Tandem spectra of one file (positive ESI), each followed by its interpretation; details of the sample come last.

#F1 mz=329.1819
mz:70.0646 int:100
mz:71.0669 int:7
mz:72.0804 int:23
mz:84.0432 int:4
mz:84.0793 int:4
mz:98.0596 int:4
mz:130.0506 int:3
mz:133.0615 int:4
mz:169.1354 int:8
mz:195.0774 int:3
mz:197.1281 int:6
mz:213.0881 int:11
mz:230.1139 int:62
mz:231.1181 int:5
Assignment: [M+H]+ of C14H24N4O5; a weak lead is Val-Pro-Asn, CC(C)C(N)C(=O)N1CCCC1C(=O)NC(CC(N)=O)C(=O)O or something close to it. Confidence 0.51. Eluted at 172 s.
Ranked candidates for C14H24N4O5 [M+H]+: Val-Pro-Asn, CC(C)C(N)C(=O)N1CCCC1C(=O)NC(CC(N)=O)C(=O)O, p=51%; none of these, p=49%
Annotated peaks: 230.1139 C9H16N3O4+ loss of C5H9NO; 213.0881 C9H13N2O4+; 197.1281 C10H17N2O2+; 98.0596 C5H8NO+; 72.0804 C4H10N+; 70.0646 C4H8N+

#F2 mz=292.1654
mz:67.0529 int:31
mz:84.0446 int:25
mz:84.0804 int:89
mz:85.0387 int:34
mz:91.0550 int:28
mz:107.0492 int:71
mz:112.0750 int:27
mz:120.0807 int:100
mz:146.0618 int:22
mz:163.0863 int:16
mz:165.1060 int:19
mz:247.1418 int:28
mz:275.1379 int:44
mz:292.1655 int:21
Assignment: Ion C15H22N3O3+, likely [M+H]+ of C15H21N3O3; structure open. Confidence 0.75. Eluted at 170 s.
Ranked candidates for C15H21N3O3 [M+H]+: NCCCCC1NC(=O)C(Cc2ccc(O)cc2)NC1=O (in silico), p=15%; none of these, p=85%
Annotated peaks: 292.1655 precursor; 275.1379 C15H19N2O3+ loss of NH3; 163.0863 C9H11N2O+; 120.0807 C8H10N+; 112.0750 C6H10NO+; 107.0492 C7H7O+; 91.0550 C7H7+; 85.0387 C3H5N2O+; 84.0804 C5H10N+; 84.0446 C4H6NO+

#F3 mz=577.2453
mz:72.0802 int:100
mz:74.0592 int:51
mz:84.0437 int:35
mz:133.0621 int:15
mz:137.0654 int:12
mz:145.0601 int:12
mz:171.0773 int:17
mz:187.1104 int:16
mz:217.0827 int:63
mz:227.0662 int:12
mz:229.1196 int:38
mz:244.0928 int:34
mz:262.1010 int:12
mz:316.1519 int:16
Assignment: Ion C22H37N6O12+, likely [M+H]+ of C22H36N6O12; structure open. Confidence 0.87. Eluted at 173 s.
Ranked candidates for C22H36N6O12 [M+H]+: CC(C)C(NC(=O)C(CC(=O)O)NC(=O)C(N)C(C)O)C(=O)NC(CCC(=O)O)C(=O)NC(CC(N)=O)C(=O)O (in silico), p=10%; none of these, p=90%
Annotated peaks: 244.0928 C9H14N3O5+; 227.0662 C9H11N2O5+; 187.1104 C11H13N3+•; 171.0773 C7H11N2O3+; 145.0601 C5H9N2O3+; 84.0437 C4H6NO+; 74.0592 C3H8NO+; 72.0802 C4H10N+

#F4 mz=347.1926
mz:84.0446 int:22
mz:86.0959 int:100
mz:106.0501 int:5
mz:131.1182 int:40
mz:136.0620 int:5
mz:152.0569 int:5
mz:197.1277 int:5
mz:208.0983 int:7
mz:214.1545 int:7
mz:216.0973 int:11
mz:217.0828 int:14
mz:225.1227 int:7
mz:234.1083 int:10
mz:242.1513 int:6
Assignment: [M+H]+ of C14H26N4O6; a weak lead is Leu-Gln-Ser, CC(C)CC(N)C(=O)NC(CCC(N)=O)C(=O)NC(CO)C(=O)O or something close to it. Confidence 0.50. Eluted at 168 s.
Ranked candidates for C14H26N4O6 [M+H]+: Leu-Gln-Ser, CC(C)CC(N)C(=O)NC(CCC(N)=O)C(=O)NC(CO)C(=O)O, p=36%; Ile-Gln-Ser, CCC(C)C(N)C(=O)NC(CCC(N)=O)C(=O)NC(CO)C(=O)O, p=9%; none of these, p=55%
Annotated peaks: 234.1083 C8H16N3O5+; 225.1227 C11H17N2O3+; 217.0828 C8H13N2O5+; 216.0973 C8H14N3O4+; 214.1545 C10H20N3O2+; 197.1277 C10H17N2O2+; 131.1182 C6H15N2O+; 106.0501 C3H8NO3+; 86.0959 C5H12N+; 84.0446 C4H6NO+

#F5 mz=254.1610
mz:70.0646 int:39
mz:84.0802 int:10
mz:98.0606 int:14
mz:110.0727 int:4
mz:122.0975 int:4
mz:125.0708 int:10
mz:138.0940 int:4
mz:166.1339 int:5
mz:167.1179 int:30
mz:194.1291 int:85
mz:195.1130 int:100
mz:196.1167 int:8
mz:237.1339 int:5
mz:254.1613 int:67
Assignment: [M+H]+ of C11H19N5O2; a weak lead is Verpacamide A, NC(N)=NCCCC1NC(=O)C2CCCN2C1=O or something close to it. Likely class: Carboxylic acids and derivatives. Confidence 0.52. Eluted at 168 s.
Ranked candidates for C11H19N5O2 [M+H]+: Verpacamide A, NC(N)=NCCCC1NC(=O)C2CCCN2C1=O, p=52%; none of these, p=48%
Annotated peaks: 254.1613 precursor; 237.1339 C11H17N4O2+ loss of NH3; 195.1130 C10H15N2O2+ loss of CH5N3; 194.1291 C10H16N3O+ loss of CH4N2O; 167.1179 C9H15N2O+ loss of C2H5N3O; 166.1339 C9H16N3+ loss of C2H4N2O2; 125.0708 C6H9N2O+; 98.0606 C5H8NO+; 84.0802 C5H10N+; 70.0646 C4H8N+

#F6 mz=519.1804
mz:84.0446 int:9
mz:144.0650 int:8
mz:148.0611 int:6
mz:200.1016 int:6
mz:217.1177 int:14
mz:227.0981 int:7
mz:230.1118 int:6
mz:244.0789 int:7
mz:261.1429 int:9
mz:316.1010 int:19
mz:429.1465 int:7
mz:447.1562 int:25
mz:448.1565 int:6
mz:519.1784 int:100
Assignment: Best ion formula, uncertain: C19H32N2NaO13+. Confidence 0.58. Eluted at 171 s.
Annotated peaks: 519.1784 precursor; 429.1465 C16H26N2NaO10+ loss of C3H6O3; 316.1010 C11H19NNaO8+; 261.1429 C9H22N2NaO5+; 244.0789 C8H15NNaO6+; 217.1177 C9H17N2O4+; 148.0611 C5H10NO4+; 144.0650 C6H10NO3+; 84.0446 C4H6NO+

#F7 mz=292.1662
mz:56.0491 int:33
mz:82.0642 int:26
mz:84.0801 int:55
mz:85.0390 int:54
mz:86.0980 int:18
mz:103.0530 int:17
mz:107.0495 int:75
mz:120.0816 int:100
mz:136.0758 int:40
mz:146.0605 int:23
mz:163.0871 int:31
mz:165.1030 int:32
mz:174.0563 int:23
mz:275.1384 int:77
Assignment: Ion C15H22N3O3+, likely [M+H]+ of C15H21N3O3; structure open. Confidence 0.74. Eluted at 169 s.
Ranked candidates for C15H21N3O3 [M+H]+: NCCCCC1NC(=O)C(Cc2ccc(O)cc2)NC1=O (in silico), p=15%; none of these, p=85%
Annotated peaks: 275.1384 C15H19N2O3+ loss of NH3; 165.1030 C9H13N2O+; 163.0871 C9H11N2O+; 146.0605 C9H8NO+; 136.0758 C8H10NO+; 120.0816 C8H10N+; 107.0495 C7H7O+; 85.0390 C3H5N2O+; 84.0801 C5H10N+; 82.0642 C5H8N+; 56.0491 C3H6N+

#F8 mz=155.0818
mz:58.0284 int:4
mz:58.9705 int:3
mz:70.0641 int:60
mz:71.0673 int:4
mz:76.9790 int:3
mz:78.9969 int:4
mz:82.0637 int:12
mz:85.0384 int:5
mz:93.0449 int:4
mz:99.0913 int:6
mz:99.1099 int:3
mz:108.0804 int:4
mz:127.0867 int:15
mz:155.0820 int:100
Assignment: Composition C7H11N2O2+; not identified further. This scan alone may not settle the call. Eluted at 172 s.

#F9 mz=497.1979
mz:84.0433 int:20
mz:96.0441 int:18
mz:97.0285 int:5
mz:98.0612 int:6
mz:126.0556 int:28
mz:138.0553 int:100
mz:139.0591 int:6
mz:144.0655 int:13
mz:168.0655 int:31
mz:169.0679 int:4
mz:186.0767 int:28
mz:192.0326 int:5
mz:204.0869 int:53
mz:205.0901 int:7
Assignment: [M+H]+ of C19H32N2O13; probably (NAG)(NAM)-None, CC(=O)NC1C(OC2C(CO)OC(O)C(NC(C)=O)C2OC(C)C(=O)O)OC(CO)C(O)C1O or a near isomer. Confidence 0.75. Eluted at 173 s.
Ranked candidates for C19H32N2O13 [M+H]+: (NAG)(NAM)-None, CC(=O)NC1C(OC2C(CO)OC(O)C(NC(C)=O)C2OC(C)C(=O)O)OC(CO)C(O)C1O, p=14%; beta-MurNAc-(1->4)-GlcpNAc, CC(=O)NC1C(O)OC(CO)C(OC2OC(CO)C(O)C(OC(C)C(=O)O)C2NC(C)=O)C1O, p=14%; none of these, p=72%
Annotated peaks: 204.0869 C8H14NO5+; 186.0767 C8H12NO4+; 168.0655 C8H10NO3+; 144.0655 C6H10NO3+; 138.0553 C7H8NO2+; 126.0556 C6H8NO2+; 97.0285 C5H5O2+; 96.0441 C5H6NO+

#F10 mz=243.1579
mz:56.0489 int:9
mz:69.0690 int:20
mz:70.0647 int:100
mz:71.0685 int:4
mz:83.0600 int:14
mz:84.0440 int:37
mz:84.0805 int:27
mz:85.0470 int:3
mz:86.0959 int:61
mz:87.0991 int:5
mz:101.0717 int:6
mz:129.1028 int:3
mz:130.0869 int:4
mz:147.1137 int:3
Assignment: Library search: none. No formula scored well. Low-mass fragments fit 86.0959 C5H12N+, 84.0805 C5H10N+, 83.0600 C4H7N2+, 70.0647 C4H8N+, 69.0690 C5H9+, 56.0489 C3H6N+. Eluted at 171 s.

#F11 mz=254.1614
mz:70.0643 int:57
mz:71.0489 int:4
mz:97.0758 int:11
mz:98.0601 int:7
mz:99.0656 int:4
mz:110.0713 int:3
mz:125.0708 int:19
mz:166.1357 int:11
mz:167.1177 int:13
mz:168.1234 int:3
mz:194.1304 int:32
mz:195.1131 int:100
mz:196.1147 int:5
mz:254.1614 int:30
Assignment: [M+H]+ of C11H19N5O2; a weak lead is Verpacamide A, NC(N)=NCCCC1NC(=O)C2CCCN2C1=O or something close to it. Likely class: Carboxylic acids and derivatives. Confidence 0.52. Eluted at 167 s.
Ranked candidates for C11H19N5O2 [M+H]+: Verpacamide A, NC(N)=NCCCC1NC(=O)C2CCCN2C1=O, p=52%; none of these, p=48%
Annotated peaks: 254.1614 precursor; 195.1131 C10H15N2O2+ loss of CH5N3; 167.1177 C9H15N2O+ loss of C2H5N3O; 125.0708 C6H9N2O+; 98.0601 C5H8NO+; 97.0758 C5H9N2+; 71.0489 C4H7O+; 70.0643 C4H8N+

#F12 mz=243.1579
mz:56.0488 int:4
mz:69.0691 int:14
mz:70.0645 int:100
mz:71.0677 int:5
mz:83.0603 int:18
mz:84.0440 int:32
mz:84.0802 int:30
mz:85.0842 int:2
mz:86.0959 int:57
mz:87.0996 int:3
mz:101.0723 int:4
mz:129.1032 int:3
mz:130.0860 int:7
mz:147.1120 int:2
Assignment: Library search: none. No formula scored well. Low-mass fragments fit 86.0959 C5H12N+, 84.0802 C5H10N+, 83.0603 C4H7N2+, 70.0645 C4H8N+, 69.0691 C5H9+. Eluted at 172 s.

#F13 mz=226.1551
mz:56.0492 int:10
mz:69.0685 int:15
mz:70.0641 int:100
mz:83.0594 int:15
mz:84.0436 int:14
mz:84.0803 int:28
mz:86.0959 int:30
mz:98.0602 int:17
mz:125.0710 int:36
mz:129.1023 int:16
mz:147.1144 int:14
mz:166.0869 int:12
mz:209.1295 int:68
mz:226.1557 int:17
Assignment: Best ion formula, uncertain: C11H20N3O2+. Confidence 0.83. Eluted at 171 s.
Annotated peaks: 226.1557 precursor; 209.1295 C11H17N2O2+ loss of NH3; 166.0869 C9H12NO2+ loss of C2H8N2; 129.1023 C6H13N2O+ loss of C5H7NO; 125.0710 C6H9N2O+; 98.0602 C5H8NO+; 86.0959 C5H12N+; 84.0803 C5H10N+; 84.0436 C4H6NO+; 83.0594 C4H7N2+; 56.0492 C3H6N+

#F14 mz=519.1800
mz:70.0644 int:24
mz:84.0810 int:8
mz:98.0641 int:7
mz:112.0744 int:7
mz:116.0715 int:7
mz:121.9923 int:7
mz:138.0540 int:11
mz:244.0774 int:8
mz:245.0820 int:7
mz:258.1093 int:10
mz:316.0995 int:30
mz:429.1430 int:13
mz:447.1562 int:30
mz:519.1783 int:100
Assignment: Composition C19H32N2NaO13+; not identified further. Likely class: Organooxygen compounds. Another ion of the same compound would help confirm this. Confidence 0.97. Eluted at 171 s.
Annotated peaks: 519.1783 precursor; 316.0995 C11H19NNaO8+; 258.1093 C13H17NNaO3+; 245.0820 C14H13O4+; 116.0715 C5H10NO2+; 84.0810 C5H10N+; 70.0644 C4H8N+

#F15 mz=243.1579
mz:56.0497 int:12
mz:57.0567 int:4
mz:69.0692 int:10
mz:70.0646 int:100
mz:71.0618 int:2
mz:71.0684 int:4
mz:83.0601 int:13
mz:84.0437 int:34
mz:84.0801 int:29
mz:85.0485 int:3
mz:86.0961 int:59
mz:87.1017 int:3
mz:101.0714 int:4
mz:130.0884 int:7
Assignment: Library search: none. No formula scored well. Low-mass fragments fit 86.0961 C5H12N+, 84.0801 C5H10N+, 83.0601 C4H7N2+, 70.0646 C4H8N+, 69.0692 C5H9+, 56.0497 C3H6N+. Eluted at 171 s.

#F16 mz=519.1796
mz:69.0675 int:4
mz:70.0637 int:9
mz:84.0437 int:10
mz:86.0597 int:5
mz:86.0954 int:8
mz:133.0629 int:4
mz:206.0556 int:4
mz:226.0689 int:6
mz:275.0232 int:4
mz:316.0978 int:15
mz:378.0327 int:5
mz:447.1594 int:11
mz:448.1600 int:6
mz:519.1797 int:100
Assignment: Composition C19H32N2NaO13+; not identified further. Another ion of the same compound would help confirm this. Confidence 0.97. Eluted at 172 s.
Annotated peaks: 519.1797 precursor; 448.1600 C19H28O12+•; 226.0689 C8H13NNaO5+; 206.0556 C9H11NaO4+•; 133.0629 C7H10NaO+; 86.0597 C4H8NO+; 84.0437 C4H6NO+

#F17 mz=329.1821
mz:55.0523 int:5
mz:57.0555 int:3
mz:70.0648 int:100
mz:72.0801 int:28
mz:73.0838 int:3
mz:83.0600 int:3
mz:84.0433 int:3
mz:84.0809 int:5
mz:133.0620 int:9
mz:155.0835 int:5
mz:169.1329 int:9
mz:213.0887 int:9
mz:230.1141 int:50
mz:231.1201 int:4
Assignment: [M+H]+ of C14H24N4O5; a weak lead is Val-Pro-Asn, CC(C)C(N)C(=O)N1CCCC1C(=O)NC(CC(N)=O)C(=O)O or something close to it. Confidence 0.51. Eluted at 174 s.
Ranked candidates for C14H24N4O5 [M+H]+: Val-Pro-Asn, CC(C)C(N)C(=O)N1CCCC1C(=O)NC(CC(N)=O)C(=O)O, p=51%; none of these, p=49%
Annotated peaks: 230.1141 C9H16N3O4+ loss of C5H9NO; 169.1329 C9H17N2O+; 84.0809 C5H10N+; 72.0801 C4H10N+; 70.0648 C4H8N+

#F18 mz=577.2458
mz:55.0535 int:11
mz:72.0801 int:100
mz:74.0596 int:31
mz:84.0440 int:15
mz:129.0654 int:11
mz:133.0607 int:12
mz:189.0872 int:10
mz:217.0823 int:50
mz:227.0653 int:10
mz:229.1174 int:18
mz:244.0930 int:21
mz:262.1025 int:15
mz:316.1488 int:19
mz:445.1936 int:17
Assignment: Ion C22H37N6O12+, likely [M+H]+ of C22H36N6O12; structure open. Confidence 0.88. Eluted at 174 s.
Ranked candidates for C22H36N6O12 [M+H]+: CC(C)C(NC(=O)C(CC(=O)O)NC(=O)C(N)C(C)O)C(=O)NC(CCC(=O)O)C(=O)NC(CC(N)=O)C(=O)O (in silico), p=10%; none of these, p=90%
Annotated peaks: 445.1936 C18H29N4O9+; 262.1025 C9H16N3O6+; 244.0930 C9H14N3O5+; 229.1174 C10H17N2O4+; 189.0872 C7H13N2O4+; 133.0607 C4H9N2O3+; 129.0654 C5H9N2O2+; 84.0440 C4H6NO+; 74.0596 C3H8NO+; 72.0801 C4H10N+; 55.0535 C4H7+

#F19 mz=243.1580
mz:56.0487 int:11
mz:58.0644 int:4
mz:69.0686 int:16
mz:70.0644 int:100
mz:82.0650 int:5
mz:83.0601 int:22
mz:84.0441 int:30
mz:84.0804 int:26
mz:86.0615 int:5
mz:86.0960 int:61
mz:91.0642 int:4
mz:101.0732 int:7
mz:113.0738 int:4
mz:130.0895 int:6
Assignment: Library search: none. No formula scored well. Low-mass fragments fit 86.0960 C5H12N+, 84.0804 C5H10N+, 83.0601 C4H7N2+, 70.0644 C4H8N+, 56.0487 C3H6N+. Eluted at 167 s.

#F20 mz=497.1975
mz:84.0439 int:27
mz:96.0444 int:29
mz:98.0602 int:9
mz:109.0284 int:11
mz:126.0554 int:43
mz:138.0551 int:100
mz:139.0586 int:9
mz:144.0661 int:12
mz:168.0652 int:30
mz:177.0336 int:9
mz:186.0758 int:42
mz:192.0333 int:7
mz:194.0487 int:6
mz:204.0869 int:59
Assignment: [M+H]+ of C19H32N2O13; probably (NAG)(NAM)-None, CC(=O)NC1C(OC2C(CO)OC(O)C(NC(C)=O)C2OC(C)C(=O)O)OC(CO)C(O)C1O or a near isomer. Likely class: Organooxygen compounds. Confidence 0.75. Eluted at 169 s.
Ranked candidates for C19H32N2O13 [M+H]+: (NAG)(NAM)-None, CC(=O)NC1C(OC2C(CO)OC(O)C(NC(C)=O)C2OC(C)C(=O)O)OC(CO)C(O)C1O, p=14%; beta-MurNAc-(1->4)-GlcpNAc, CC(=O)NC1C(O)OC(CO)C(OC2OC(CO)C(O)C(OC(C)C(=O)O)C2NC(C)=O)C1O, p=14%; none of these, p=72%
Annotated peaks: 204.0869 C8H14NO5+; 186.0758 C8H12NO4+; 168.0652 C8H10NO3+; 144.0661 C6H10NO3+; 138.0551 C7H8NO2+; 126.0554 C6H8NO2+; 109.0284 C6H5O2+; 98.0602 C5H8NO+; 96.0444 C5H6NO+; 84.0439 C4H6NO+

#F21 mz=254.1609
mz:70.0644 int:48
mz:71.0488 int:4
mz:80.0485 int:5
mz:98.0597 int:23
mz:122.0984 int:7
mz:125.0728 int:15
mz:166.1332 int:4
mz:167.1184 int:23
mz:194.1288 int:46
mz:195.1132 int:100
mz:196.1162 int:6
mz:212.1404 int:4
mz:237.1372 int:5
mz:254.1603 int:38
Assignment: [M+H]+ of C11H19N5O2; a weak lead is Verpacamide A, NC(N)=NCCCC1NC(=O)C2CCCN2C1=O or something close to it. Likely class: Carboxylic acids and derivatives. Confidence 0.52. Eluted at 168 s.
Ranked candidates for C11H19N5O2 [M+H]+: Verpacamide A, NC(N)=NCCCC1NC(=O)C2CCCN2C1=O, p=52%; none of these, p=48%
Annotated peaks: 254.1603 precursor; 195.1132 C10H15N2O2+ loss of CH5N3; 194.1288 C10H16N3O+ loss of CH4N2O; 167.1184 C9H15N2O+ loss of C2H5N3O; 98.0597 C5H8NO+; 71.0488 C4H7O+; 70.0644 C4H8N+

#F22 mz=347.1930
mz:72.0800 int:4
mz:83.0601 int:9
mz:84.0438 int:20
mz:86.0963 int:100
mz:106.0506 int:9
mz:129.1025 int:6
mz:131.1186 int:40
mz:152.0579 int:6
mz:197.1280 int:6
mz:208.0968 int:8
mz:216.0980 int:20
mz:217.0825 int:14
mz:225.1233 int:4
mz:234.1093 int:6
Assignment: [M+H]+ of C14H26N4O6; a weak lead is Ile-Gln-Ser, CCC(C)C(N)C(=O)NC(CCC(N)=O)C(=O)NC(CO)C(=O)O or something close to it. Likely class: Polypeptides. Confidence 0.51. Eluted at 167 s.
Ranked candidates for C14H26N4O6 [M+H]+: Ile-Gln-Ser, CCC(C)C(N)C(=O)NC(CCC(N)=O)C(=O)NC(CO)C(=O)O, p=20%; Leu-Gln-Ser, CC(C)CC(N)C(=O)NC(CCC(N)=O)C(=O)NC(CO)C(=O)O, p=12%; none of these, p=68%
Annotated peaks: 234.1093 C8H16N3O5+; 225.1233 C11H17N2O3+; 217.0825 C8H13N2O5+; 216.0980 C8H14N3O4+; 208.0968 C11H14NO3+; 197.1280 C10H17N2O2+; 131.1186 C6H15N2O+; 129.1025 C6H13N2O+; 106.0506 C3H8NO3+; 86.0963 C5H12N+; 84.0438 C4H6NO+; 83.0601 C4H7N2+; 72.0800 C4H10N+

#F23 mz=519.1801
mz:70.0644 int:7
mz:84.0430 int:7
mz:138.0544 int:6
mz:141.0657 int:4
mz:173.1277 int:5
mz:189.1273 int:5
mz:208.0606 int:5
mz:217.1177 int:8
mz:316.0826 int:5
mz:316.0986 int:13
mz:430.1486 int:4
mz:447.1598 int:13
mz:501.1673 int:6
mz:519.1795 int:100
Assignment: [M+Na]+ of C19H32N2O13; a weak lead is (NAG)(NAM)-None, CC(=O)NC1C(OC2C(CO)OC(O)C(NC(C)=O)C2OC(C)C(=O)O)OC(CO)C(O)C1O or something close to it. Confidence 0.58. Eluted at 173 s.
Ranked candidates for C19H32N2O13 [M+Na]+: (NAG)(NAM)-None, CC(=O)NC1C(OC2C(CO)OC(O)C(NC(C)=O)C2OC(C)C(=O)O)OC(CO)C(O)C1O, p=32%; beta-MurNAc-(1->4)-GlcpNAc, CC(=O)NC1C(O)OC(CO)C(OC2OC(CO)C(O)C(OC(C)C(=O)O)C2NC(C)=O)C1O, p=9%; CC(=O)NC1C(OC(=O)C(C)OC2C(O)C(CO)OC(O)C2NC(C)=O)OC(CO)C(O)C1O, p=3%; none of these, p=56%
Annotated peaks: 519.1795 precursor; 501.1673 C19H30N2NaO12+ loss of H2O; 430.1486 C19H26O11+•; 316.0826 C16H14NO6+; 217.1177 C9H17N2O4+; 208.0606 C10H10NO4+; 189.1273 C13H17O+; 173.1277 C8H17N2O2+; 141.0657 C6H9N2O2+; 138.0544 C7H8NO2+; 84.0430 C2H7NNaO+; 70.0644 C4H8N+

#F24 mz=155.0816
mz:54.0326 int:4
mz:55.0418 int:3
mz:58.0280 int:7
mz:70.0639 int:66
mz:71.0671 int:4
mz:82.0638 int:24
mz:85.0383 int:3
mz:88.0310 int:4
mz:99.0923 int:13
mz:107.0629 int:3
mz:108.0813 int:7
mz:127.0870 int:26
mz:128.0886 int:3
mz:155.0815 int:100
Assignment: Composition C7H11N2O2+; not identified further. This scan alone may not settle the call. Eluted at 174 s.

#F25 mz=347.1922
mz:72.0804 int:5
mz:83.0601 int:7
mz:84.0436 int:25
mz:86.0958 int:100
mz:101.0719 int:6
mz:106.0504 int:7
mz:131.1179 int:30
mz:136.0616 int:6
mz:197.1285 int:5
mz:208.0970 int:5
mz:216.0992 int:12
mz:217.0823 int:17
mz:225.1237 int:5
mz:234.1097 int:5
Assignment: [M+H]+ of C14H26N4O6; a weak lead is Leu-Gln-Ser, CC(C)CC(N)C(=O)NC(CCC(N)=O)C(=O)NC(CO)C(=O)O or something close to it. Confidence 0.50. Eluted at 168 s.
Ranked candidates for C14H26N4O6 [M+H]+: Leu-Gln-Ser, CC(C)CC(N)C(=O)NC(CCC(N)=O)C(=O)NC(CO)C(=O)O, p=36%; Ile-Gln-Ser, CCC(C)C(N)C(=O)NC(CCC(N)=O)C(=O)NC(CO)C(=O)O, p=9%; none of these, p=55%
Annotated peaks: 225.1237 C11H17N2O3+; 217.0823 C8H13N2O5+; 208.0970 C11H14NO3+; 197.1285 C10H17N2O2+; 131.1179 C6H15N2O+; 106.0504 C3H8NO3+; 101.0719 C4H9N2O+; 86.0958 C5H12N+; 84.0436 C4H6NO+; 83.0601 C4H7N2+; 72.0804 C4H10N+

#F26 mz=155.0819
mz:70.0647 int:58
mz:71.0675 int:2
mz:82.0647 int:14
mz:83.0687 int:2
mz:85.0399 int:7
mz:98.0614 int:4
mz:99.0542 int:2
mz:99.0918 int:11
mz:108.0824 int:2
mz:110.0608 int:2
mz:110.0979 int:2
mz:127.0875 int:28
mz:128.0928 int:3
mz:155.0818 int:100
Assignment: [M+H]+ of C7H10N2O2; probably Cyclo-prolylglycine, O=C1NCC(=O)N2CCCC12 or a near isomer. Likely class: Carboxylic acids and derivatives. Confidence 0.89. Eluted at 168 s.
Ranked candidates for C7H10N2O2 [M+H]+: Cyclo-prolylglycine, O=C1NCC(=O)N2CCCC12, p=89%; none of these, p=11%
Annotated peaks: 155.0818 precursor; 127.0875 C6H11N2O+ loss of CO; 99.0918 C5H11N2+ loss of C2O2; 85.0399 C3H5N2O+ loss of C4H6O; 82.0647 C5H8N+ loss of C2H3NO2; 70.0647 C4H8N+ loss of C3H3NO2

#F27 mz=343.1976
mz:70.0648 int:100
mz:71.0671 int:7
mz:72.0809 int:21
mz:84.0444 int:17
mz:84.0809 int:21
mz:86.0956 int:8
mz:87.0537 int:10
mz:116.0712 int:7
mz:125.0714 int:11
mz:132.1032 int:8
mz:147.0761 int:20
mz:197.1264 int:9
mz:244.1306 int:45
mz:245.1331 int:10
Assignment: [M+H]+ of C15H26N4O5; a weak lead is Val-Pro-Gln, CC(C)C(N)C(=O)N1CCCC1C(=O)NC(CCC(N)=O)C(=O)O or something close to it. Likely class: Carboxylic acids and derivatives. Confidence 0.55. Eluted at 170 s.
Ranked candidates for C15H26N4O5 [M+H]+: Val-Pro-Gln, CC(C)C(N)C(=O)N1CCCC1C(=O)NC(CCC(N)=O)C(=O)O, p=55%; none of these, p=45%
Annotated peaks: 147.0761 C5H11N2O3+; 125.0714 C6H9N2O+; 116.0712 C5H10NO2+; 86.0956 C5H12N+; 84.0809 C5H10N+; 84.0444 C4H6NO+; 72.0809 C4H10N+; 70.0648 C4H8N+

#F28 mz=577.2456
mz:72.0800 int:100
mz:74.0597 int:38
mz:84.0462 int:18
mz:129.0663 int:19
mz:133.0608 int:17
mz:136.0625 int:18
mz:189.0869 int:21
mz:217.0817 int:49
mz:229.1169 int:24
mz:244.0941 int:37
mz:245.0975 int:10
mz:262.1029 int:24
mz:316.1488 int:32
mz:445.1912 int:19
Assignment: Ion C22H37N6O12+, likely [M+H]+ of C22H36N6O12; structure open. Confidence 0.87. Eluted at 173 s.
Ranked candidates for C22H36N6O12 [M+H]+: CC(C)C(NC(=O)C(CC(=O)O)NC(=O)C(N)C(C)O)C(=O)NC(CCC(=O)O)C(=O)NC(CC(N)=O)C(=O)O (in silico), p=10%; none of these, p=90%
Annotated peaks: 262.1029 C9H16N3O6+; 229.1169 C8H15N5O3+•; 217.0817 C8H13N2O5+; 189.0869 C7H13N2O4+; 136.0625 C5H6N5+; 133.0608 C4H9N2O3+; 129.0663 C5H9N2O2+; 74.0597 C3H8NO+; 72.0800 C4H10N+

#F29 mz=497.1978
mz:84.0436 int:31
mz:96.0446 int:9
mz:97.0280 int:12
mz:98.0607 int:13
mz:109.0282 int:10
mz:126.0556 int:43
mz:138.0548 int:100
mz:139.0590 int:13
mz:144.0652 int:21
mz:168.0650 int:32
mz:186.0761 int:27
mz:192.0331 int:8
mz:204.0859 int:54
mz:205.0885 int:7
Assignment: [M+H]+ of C19H32N2O13; probably (NAG)(NAM)-None, CC(=O)NC1C(OC2C(CO)OC(O)C(NC(C)=O)C2OC(C)C(=O)O)OC(CO)C(O)C1O or a near isomer. Likely class: Organooxygen compounds. Confidence 0.74. Eluted at 168 s.
Ranked candidates for C19H32N2O13 [M+H]+: (NAG)(NAM)-None, CC(=O)NC1C(OC2C(CO)OC(O)C(NC(C)=O)C2OC(C)C(=O)O)OC(CO)C(O)C1O, p=14%; beta-MurNAc-(1->4)-GlcpNAc, CC(=O)NC1C(O)OC(CO)C(OC2OC(CO)C(O)C(OC(C)C(=O)O)C2NC(C)=O)C1O, p=14%; none of these, p=72%
Annotated peaks: 204.0859 C8H14NO5+; 186.0761 C8H12NO4+; 168.0650 C8H10NO3+; 144.0652 C6H10NO3+; 138.0548 C7H8NO2+; 126.0556 C6H8NO2+; 109.0282 C6H5O2+; 98.0607 C5H8NO+; 97.0280 C5H5O2+; 96.0446 C5H6NO+; 84.0436 C4H6NO+

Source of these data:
Species: Pseudomonas aeruginosa
Instrument: timsTOF Pro
Time: grown to OD600 about 2
Method: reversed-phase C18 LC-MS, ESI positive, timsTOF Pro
Strain: isolate ZG316717
Extract: methanol
Medium: LB medium
Material: bacterial cell pellet
Study: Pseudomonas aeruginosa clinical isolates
